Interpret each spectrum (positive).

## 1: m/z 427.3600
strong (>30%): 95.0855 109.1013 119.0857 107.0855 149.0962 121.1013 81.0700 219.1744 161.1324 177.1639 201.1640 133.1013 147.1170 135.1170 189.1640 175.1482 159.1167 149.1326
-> By mass alone: 149.1326 C11H17+, 147.1170 C11H15+, 135.1170 C10H15+, 133.1013 C10H13+, 119.0857 C9H11+, 109.1013 C8H13+, 107.0855 C8H11+, 95.0855 C7H11+, 81.0700 C6H9+. No confident formula. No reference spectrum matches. Retention 305 s.

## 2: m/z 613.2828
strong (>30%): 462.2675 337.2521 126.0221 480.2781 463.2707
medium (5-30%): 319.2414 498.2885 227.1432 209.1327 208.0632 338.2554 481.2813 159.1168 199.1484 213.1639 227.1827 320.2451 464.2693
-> Tentatively 3-Sulfocholyltaurine, CC(CCC(=O)NCCS(=O)(=O)O)C1CCC2C3C(O)CC4CC(OS(=O)(=O)O)CCC4(C)C3CC(O)C12C or a related isomer (C26H45NO10S2, [M+NH4]+). (p = 0.52). Retention 276 s.
Ranked candidates for C26H45NO10S2 [M+NH4]+: 3-Sulfocholyltaurine, CC(CCC(=O)NCCS(=O)(=O)O)C1CCC2C3C(O)CC4CC(OS(=O)(=O)O)CCC4(C)C3CC(O)C12C, p=0.28; CC(CCC(=O)NCCS(=O)(=O)O)C1CCC2C3C(OS(=O)(=O)O)CC4CC(O)CCC4(C)C3CC(O)C12C, p=0.14; CC(CCC(=O)NCCS(=O)(=O)O)C1CCC2C3C(O)CC4CC(O)CCC4(C)C3CC(OS(=O)(=O)O)C12C (in silico), p=0.03; other, p=0.55
Assigned peaks: m/z 126.0221 C2H8NO3S+; m/z 159.1168 C12H15+; m/z 199.1484 C15H19+; m/z 208.0632 C7H14NO4S+; m/z 213.1639 C16H21+; m/z 227.1432 C16H19O+; m/z 227.1827 C14H27S+; m/z 498.2885 C23H48NO6S2+

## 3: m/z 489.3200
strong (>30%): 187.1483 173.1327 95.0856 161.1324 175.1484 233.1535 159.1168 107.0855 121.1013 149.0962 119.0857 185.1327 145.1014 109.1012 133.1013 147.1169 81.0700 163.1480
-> By mass alone: 173.1327 C13H17+, 161.1324 C12H17+, 159.1168 C12H15+, 147.1169 C11H15+, 145.1014 C11H13+, 133.1013 C10H13+, 119.0857 C9H11+, 109.1012 C8H13+, 107.0855 C8H11+, 95.0856 C7H11+, 81.0700 C6H9+. No confident formula. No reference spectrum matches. Retention 277 s.

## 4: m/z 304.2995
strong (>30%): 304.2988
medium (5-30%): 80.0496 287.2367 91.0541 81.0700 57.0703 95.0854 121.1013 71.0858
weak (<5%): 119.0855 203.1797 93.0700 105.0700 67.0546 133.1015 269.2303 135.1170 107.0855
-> Tentative composition C21H38N+. (p = 0.66). Retention 334 s.
Assigned peaks: m/z 57.0703 C4H9+; m/z 67.0546 C5H7+; m/z 71.0858 C5H11+; m/z 80.0496 C5H6N+; m/z 81.0700 C6H9+; m/z 91.0541 C7H7+; m/z 93.0700 C7H9+; m/z 95.0854 C7H11+; m/z 105.0700 C8H9+; m/z 107.0855 C8H11+; m/z 119.0855 C9H11+; m/z 133.1015 C10H13+; m/z 135.1170 C10H15+; m/z 203.1797 C15H23+; m/z 304.2988 C21H38N+ (precursor)

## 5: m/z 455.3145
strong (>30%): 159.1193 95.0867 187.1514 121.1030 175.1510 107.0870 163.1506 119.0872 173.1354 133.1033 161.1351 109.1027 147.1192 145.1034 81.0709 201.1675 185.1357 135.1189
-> Composition C29H43O4+; not identified further. This ion alone may not settle the call. Much of the strong signal is not assigned to this ion. Retention 275 s.

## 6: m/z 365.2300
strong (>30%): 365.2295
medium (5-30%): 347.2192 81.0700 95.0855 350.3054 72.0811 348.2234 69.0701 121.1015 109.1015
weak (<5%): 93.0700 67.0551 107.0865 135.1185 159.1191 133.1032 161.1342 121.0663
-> Mass differences fit H2O to 347.2192. By mass alone: 109.1015 C8H13+, 107.0865 C8H11+, 95.0855 C7H11+, 93.0700 C7H9+, 81.0700 C6H9+, 72.0811 C4H10N+, 69.0701 C5H9+, 67.0551 C5H7+. No confident formula. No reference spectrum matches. Retention 292 s.

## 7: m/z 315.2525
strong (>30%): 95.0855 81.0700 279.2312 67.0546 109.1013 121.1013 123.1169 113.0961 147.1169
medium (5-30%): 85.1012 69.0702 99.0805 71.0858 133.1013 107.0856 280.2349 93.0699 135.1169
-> Tentatively the lipid FA 18:1;O2 (C18H34O4, [M+H]+). (p = 0.53). Retention 294 s.
Assigned peaks: m/z 67.0546 C5H7+; m/z 69.0702 C5H9+; m/z 71.0858 C5H11+; m/z 81.0700 C6H9+; m/z 85.1012 C6H13+; m/z 93.0699 C7H9+; m/z 95.0855 C7H11+; m/z 99.0805 C6H11O+; m/z 107.0856 C8H11+; m/z 109.1013 C8H13+; m/z 113.0961 C7H13O+; m/z 123.1169 C9H15+; m/z 133.1013 C10H13+; m/z 135.1169 C10H15+; m/z 147.1169 C11H15+; m/z 279.2312 C18H31O2+

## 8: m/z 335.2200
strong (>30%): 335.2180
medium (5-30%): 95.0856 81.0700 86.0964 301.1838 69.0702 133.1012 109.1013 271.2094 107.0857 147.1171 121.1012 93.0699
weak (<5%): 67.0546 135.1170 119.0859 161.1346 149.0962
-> By mass alone: 147.1171 C11H15+, 135.1170 C10H15+, 133.1012 C10H13+, 119.0859 C9H11+, 109.1013 C8H13+, 107.0857 C8H11+, 95.0856 C7H11+, 93.0699 C7H9+, 86.0964 C5H12N+, 81.0700 C6H9+, 69.0702 C5H9+, 67.0546 C5H7+. Commonly read as 86.0964 (leucine or isoleucine immonium), though other structures fit. No confident formula. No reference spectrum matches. Retention 291 s.

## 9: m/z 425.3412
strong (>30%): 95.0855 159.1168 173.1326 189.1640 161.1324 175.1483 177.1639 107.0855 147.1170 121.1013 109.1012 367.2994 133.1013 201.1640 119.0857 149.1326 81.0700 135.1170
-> By mass alone: 173.1326 C13H17+, 161.1324 C12H17+, 159.1168 C12H15+, 149.1326 C11H17+, 147.1170 C11H15+, 135.1170 C10H15+, 133.1013 C10H13+, 119.0857 C9H11+, 109.1012 C8H13+, 107.0855 C8H11+, 95.0855 C7H11+, 81.0700 C6H9+. No confident formula. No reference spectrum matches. Retention 312 s.

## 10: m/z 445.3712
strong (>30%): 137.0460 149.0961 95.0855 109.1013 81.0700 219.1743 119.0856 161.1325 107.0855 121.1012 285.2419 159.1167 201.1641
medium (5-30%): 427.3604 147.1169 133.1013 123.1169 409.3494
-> Composition C29H49O3+; not identified further. This ion alone may not settle the call. (p = 0.92). Retention 306 s.
Assigned peaks: m/z 81.0700 C6H9+; m/z 95.0855 C7H11+; m/z 107.0855 C8H11+; m/z 109.1013 C8H13+; m/z 119.0856 C9H11+; m/z 123.1169 C9H15+; m/z 133.1013 C10H13+; m/z 147.1169 C11H15+; m/z 149.0961 C10H13O+; m/z 159.1167 C12H15+; m/z 161.1325 C12H17+; m/z 201.1641 C15H21+; m/z 219.1743 C15H23O+; m/z 285.2419 C17H33O3+; m/z 409.3494 C29H45O+; m/z 427.3604 C29H47O2+

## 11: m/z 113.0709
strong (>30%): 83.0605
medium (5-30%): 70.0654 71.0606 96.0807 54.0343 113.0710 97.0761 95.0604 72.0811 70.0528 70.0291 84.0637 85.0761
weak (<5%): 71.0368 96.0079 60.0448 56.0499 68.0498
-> Likely formula C5H8N2O ([M+H]+, ion C5H9N2O+). (p = 0.78). Retention 349 s.
Assigned peaks: m/z 54.0343 C3H4N+; m/z 70.0291 C3H4NO+; m/z 70.0654 C4H8N+; m/z 71.0606 C3H7N2+; m/z 83.0605 C4H7N2+; m/z 85.0761 C4H9N2+; m/z 95.0604 C5H7N2+; m/z 113.0710 C5H9N2O+ (precursor)

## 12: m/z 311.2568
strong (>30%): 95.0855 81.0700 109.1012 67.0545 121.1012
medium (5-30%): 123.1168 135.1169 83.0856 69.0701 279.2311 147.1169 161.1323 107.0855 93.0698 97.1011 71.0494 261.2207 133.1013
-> Composition C19H35O3+; not identified further. This scan alone may not settle the call. (p = 0.98). Retention 313 s.
Assigned peaks: m/z 67.0545 C5H7+; m/z 69.0701 C5H9+; m/z 71.0494 C4H7O+; m/z 81.0700 C6H9+; m/z 83.0856 C6H11+; m/z 93.0698 C7H9+; m/z 95.0855 C7H11+; m/z 97.1011 C7H13+; m/z 107.0855 C8H11+; m/z 109.1012 C8H13+; m/z 123.1168 C9H15+; m/z 133.1013 C10H13+; m/z 135.1169 C10H15+; m/z 147.1169 C11H15+; m/z 161.1323 C12H17+; m/z 261.2207 C18H29O+; m/z 279.2311 C18H31O2+

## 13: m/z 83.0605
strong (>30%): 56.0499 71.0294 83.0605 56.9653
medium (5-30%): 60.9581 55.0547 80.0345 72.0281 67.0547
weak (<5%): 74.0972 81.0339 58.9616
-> Composition C4H7N2+; not identified further. This scan alone may not settle the call. Retention 294 s.

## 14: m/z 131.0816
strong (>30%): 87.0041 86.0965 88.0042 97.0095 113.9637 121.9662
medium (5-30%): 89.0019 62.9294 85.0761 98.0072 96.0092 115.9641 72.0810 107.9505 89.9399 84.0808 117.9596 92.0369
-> Tentative composition C5H11N2O2+. This ion alone may not settle the call. Much of the strong signal is not assigned to this ion. Retention 348 s.

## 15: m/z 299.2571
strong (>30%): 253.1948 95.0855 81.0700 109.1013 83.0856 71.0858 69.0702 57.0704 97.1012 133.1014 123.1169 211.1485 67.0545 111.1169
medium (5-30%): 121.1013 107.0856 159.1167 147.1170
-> Composition C18H35O3+; not identified further. (p = 1.00). Retention 307 s.
Ranked candidates for C18H34O3 [M+H]+: FA 18:1+1O, CCCCCCCCC1OC1CCCCCCCC(=O)O, p=0.11; 10-Oxooctadecanoic acid, CCCCCCCCC(=O)CCCCCCCCC(=O)O, p=0.04; other, p=0.85
Assigned peaks: m/z 57.0704 C4H9+; m/z 67.0545 C5H7+; m/z 69.0702 C5H9+; m/z 71.0858 C5H11+; m/z 81.0700 C6H9+; m/z 83.0856 C6H11+; m/z 95.0855 C7H11+; m/z 97.1012 C7H13+; m/z 107.0856 C8H11+; m/z 109.1013 C8H13+; m/z 111.1169 C8H15+; m/z 123.1169 C9H15+; m/z 133.1014 C10H13+; m/z 147.1170 C11H15+; m/z 159.1167 C12H15+

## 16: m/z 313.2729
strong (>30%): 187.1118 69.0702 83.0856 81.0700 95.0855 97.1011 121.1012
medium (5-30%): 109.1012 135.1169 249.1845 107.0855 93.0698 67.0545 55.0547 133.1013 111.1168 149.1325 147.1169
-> Composition C19H37O3+; not identified further. (p = 1.00). Retention 309 s.
Assigned peaks: m/z 55.0547 C4H7+; m/z 67.0545 C5H7+; m/z 69.0702 C5H9+; m/z 81.0700 C6H9+; m/z 83.0856 C6H11+; m/z 93.0698 C7H9+; m/z 95.0855 C7H11+; m/z 97.1011 C7H13+; m/z 107.0855 C8H11+; m/z 109.1012 C8H13+; m/z 111.1168 C8H15+; m/z 133.1013 C10H13+; m/z 135.1169 C10H15+; m/z 147.1169 C11H15+; m/z 149.1325 C11H17+

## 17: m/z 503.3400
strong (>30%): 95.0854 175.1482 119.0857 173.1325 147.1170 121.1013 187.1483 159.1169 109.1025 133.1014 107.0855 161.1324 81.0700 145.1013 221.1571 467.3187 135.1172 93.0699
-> Mass differences fit 2 H2O to 467.3187. By mass alone: 161.1324 C12H17+, 159.1169 C12H15+, 147.1170 C11H15+, 145.1013 C11H13+, 135.1172 C10H15+, 133.1014 C10H13+, 119.0857 C9H11+, 109.1025 C8H13+, 107.0855 C8H11+, 95.0854 C7H11+, 93.0699 C7H9+, 81.0700 C6H9+. No confident formula. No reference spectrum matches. Retention 276 s.

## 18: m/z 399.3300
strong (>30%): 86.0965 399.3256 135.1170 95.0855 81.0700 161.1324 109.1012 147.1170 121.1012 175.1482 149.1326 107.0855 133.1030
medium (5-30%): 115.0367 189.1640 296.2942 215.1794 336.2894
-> By mass alone: 161.1324 C12H17+, 149.1326 C11H17+, 147.1170 C11H15+, 135.1170 C10H15+, 109.1012 C8H13+, 107.0855 C8H11+, 95.0855 C7H11+, 86.0965 C5H12N+, 81.0700 C6H9+. Commonly read as 86.0965 (leucine or isoleucine immonium), though other structures fit. No confident formula. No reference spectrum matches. Retention 310 s.

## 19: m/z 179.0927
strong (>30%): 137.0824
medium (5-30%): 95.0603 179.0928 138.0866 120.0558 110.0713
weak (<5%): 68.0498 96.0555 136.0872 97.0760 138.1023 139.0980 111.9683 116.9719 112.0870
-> Likely formula C8H10N4O ([M+H]+, ion C8H11N4O+). (p = 0.85). Retention 344 s.
Assigned peaks: m/z 68.0498 C4H6N+; m/z 95.0603 C5H7N2+; m/z 96.0555 C4H6N3+; m/z 97.0760 C5H9N2+; m/z 110.0713 C5H8N3+; m/z 120.0558 C6H6N3+; m/z 136.0872 C7H10N3+; m/z 137.0824 C6H9N4+; m/z 179.0928 C8H11N4O+ (precursor)

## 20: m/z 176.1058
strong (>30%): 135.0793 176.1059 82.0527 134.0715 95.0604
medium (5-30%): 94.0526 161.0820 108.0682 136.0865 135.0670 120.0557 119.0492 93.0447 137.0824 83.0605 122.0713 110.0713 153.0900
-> Tentative composition C11H14NO+. This ion alone may not settle the call. Retention 340 s.

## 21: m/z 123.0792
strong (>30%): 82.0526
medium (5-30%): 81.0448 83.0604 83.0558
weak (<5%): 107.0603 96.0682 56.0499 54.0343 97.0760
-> By mass alone: 83.0604 C4H7N2+, 81.0448 C4H5N2+. No confident formula. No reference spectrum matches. Retention 345 s.

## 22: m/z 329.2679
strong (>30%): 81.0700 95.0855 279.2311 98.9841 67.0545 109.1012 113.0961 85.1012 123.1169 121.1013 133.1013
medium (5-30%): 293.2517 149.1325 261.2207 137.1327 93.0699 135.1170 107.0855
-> Tentatively the lipid FA 18:1;O2 methyl ester (C19H36O4, [M+H]+). (p = 0.57). Retention 283 s.
Assigned peaks: m/z 67.0545 C5H7+; m/z 81.0700 C6H9+; m/z 85.1012 C6H13+; m/z 93.0699 C7H9+; m/z 95.0855 C7H11+; m/z 107.0855 C8H11+; m/z 109.1012 C8H13+; m/z 113.0961 C7H13O+; m/z 123.1169 C9H15+; m/z 133.1013 C10H13+; m/z 135.1170 C10H15+; m/z 137.1327 C10H17+; m/z 149.1325 C11H17+; m/z 261.2207 C18H29O+; m/z 279.2311 C18H31O2+

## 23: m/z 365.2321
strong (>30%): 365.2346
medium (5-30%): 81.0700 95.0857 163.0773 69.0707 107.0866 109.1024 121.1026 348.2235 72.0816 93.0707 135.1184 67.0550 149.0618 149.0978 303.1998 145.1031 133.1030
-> By mass alone: 109.1024 C8H13+, 107.0866 C8H11+, 95.0857 C7H11+, 93.0707 C7H9+, 81.0700 C6H9+, 72.0816 C4H10N+, 69.0707 C5H9+, 67.0550 C5H7+. No confident formula. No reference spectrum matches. Retention 279 s.

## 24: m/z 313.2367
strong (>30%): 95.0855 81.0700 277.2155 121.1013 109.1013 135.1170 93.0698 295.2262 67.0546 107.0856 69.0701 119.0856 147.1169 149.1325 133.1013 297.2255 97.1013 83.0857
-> Tentatively the lipid FA 18:1;O3 (C18H34O5, [M+H-H2O]+). (p = 0.50). Retention 273 s.
Assigned peaks: m/z 67.0546 C5H7+; m/z 69.0701 C5H9+; m/z 81.0700 C6H9+; m/z 83.0857 C6H11+; m/z 93.0698 C7H9+; m/z 95.0855 C7H11+; m/z 97.1013 C7H13+; m/z 107.0856 C8H11+; m/z 109.1013 C8H13+; m/z 119.0856 C9H11+; m/z 133.1013 C10H13+; m/z 135.1170 C10H15+; m/z 147.1169 C11H15+; m/z 149.1325 C11H17+; m/z 277.2155 C18H29O2+; m/z 295.2262 C18H31O3+

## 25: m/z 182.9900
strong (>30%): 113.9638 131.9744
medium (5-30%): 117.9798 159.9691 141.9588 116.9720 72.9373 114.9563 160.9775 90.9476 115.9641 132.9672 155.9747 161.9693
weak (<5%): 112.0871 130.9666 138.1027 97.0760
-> Likely inorganic or metal-containing ion. (p = 0.80). Retention 342 s.

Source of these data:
Organism or sample type: Mus musculus
Instrument: Q Exactive
Preparation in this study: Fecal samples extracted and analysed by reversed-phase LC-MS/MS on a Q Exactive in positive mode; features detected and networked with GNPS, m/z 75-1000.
Health: healthy
Time: age 10 weeks
Medium: high-fat diet
Method: RPLC positive mode Q Exactive
Genotype: Ldlr knockout
Material: feces
Treatment: air (control)
Project: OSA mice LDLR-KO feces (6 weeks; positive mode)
